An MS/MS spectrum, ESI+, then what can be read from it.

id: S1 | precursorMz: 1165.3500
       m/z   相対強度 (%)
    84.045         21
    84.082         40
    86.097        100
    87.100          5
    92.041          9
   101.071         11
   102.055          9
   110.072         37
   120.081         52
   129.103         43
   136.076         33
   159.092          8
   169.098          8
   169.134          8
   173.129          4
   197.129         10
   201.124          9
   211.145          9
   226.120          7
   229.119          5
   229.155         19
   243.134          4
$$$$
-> Small ions: 110.072 C5H8N3+, 86.097 C5H12N+, 84.082 C5H10N+. RT 568 s.

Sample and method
Organism or sample type: Nostoc punctiforme
Mass spectrometer: Q Exactive
Preparation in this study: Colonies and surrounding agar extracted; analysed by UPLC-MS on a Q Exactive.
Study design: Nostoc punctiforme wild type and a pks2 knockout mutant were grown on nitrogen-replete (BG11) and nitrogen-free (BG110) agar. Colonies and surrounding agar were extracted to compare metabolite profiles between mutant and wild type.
Sample metadata: genotype: pks2 knockout; strain: ATCC 29133 (PCC 73102)
Title: Nostoc punctiforme ATCC 29133
